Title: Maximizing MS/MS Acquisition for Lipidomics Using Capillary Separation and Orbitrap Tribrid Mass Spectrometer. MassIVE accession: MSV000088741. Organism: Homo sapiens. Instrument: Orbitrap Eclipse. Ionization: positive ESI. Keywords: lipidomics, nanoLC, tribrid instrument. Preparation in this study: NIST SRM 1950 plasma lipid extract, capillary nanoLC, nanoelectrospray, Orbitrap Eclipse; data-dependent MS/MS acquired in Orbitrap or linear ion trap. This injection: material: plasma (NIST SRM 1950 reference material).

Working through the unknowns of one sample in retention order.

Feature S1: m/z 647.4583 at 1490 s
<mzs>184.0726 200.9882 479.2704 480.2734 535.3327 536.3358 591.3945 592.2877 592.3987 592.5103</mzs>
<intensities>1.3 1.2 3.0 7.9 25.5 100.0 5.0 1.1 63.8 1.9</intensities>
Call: Tentative composition C42H64O3P+. A better scan would help confirm this. Much of the strong signal is not assigned to this ion.

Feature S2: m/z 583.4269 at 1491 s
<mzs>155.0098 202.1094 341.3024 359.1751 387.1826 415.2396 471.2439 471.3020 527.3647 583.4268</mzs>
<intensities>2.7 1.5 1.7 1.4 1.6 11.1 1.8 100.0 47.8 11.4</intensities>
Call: Likely formula C37H59O3P ([M+H]+, ion C37H60O3P+).
Assigned peaks: m/z 583.4268 C37H60O3P+ (precursor); m/z 527.3647 C33H52O3P+ (loss of C4H8); m/z 471.3020 C29H44O3P+; m/z 415.2396 C25H36O3P+
Candidates for C37H59O3P [M+H]+, with the chance of each: CCCCC(CC)COP1Oc2c(cc(C(C)(C)C)cc2C(C)(C)C)Cc2cc(C(C)(C)C)cc(C(C)(C)C)c2O1 9%; CCCCCCCCOP1Oc2c(cc(C(C)(C)C)cc2C(C)(C)C)Cc2cc(C(C)(C)C)cc(C(C)(C)C)c2O1 9%; CCCCCCCCOc1c(C(C)(C)C)cc(C(C)(C)C)c2c1Cc1cc(C(C)(C)C)cc(C(C)(C)C)c1OPO2 3%; other 79%

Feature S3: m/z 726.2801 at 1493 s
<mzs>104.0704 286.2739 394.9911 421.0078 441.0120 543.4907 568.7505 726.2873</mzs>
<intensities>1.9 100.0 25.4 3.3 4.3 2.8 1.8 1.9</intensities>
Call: Ranked ion formulas (unconfirmed): C30H48NO19+ 0.18; C28H49NNaO19+ 0.17. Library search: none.

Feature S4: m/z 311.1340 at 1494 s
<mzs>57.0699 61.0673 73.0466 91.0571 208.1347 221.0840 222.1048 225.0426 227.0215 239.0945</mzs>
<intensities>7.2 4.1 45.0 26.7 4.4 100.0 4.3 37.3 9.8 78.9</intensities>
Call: Likely siloxane background ion.

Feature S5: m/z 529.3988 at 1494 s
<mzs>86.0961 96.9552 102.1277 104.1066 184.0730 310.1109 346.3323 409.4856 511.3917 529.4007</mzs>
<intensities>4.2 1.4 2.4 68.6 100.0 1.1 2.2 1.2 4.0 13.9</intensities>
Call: Ranked ion formulas (unconfirmed): C32H53N2O4+ 0.52. If C32H53N2O4+: main product ions: 104.1066 C5H14NO+, 86.0961 C5H12N+. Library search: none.

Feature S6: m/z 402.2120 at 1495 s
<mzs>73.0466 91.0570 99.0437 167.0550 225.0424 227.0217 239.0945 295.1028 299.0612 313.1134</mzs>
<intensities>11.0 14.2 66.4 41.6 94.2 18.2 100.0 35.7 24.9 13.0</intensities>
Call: Likely siloxane background ion.

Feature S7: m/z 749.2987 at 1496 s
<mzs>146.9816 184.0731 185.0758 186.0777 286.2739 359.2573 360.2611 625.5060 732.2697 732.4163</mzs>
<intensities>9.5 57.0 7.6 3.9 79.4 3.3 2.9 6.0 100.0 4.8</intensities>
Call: Precursor loses NH3 to 732.2697. Ranked ion formulas (unconfirmed): C36H46N4NaO12+ 0.24. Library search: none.

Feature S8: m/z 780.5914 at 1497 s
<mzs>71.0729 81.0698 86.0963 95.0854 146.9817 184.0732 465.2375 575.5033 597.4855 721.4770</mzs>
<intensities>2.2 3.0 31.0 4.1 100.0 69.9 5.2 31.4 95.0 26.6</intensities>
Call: Tentative composition C45H83NO7P+.
Assigned peaks: m/z 575.5033 C37H67O4+; m/z 184.0732 C5H15NO4P+; m/z 95.0854 C7H11+; m/z 86.0963 C5H12N+
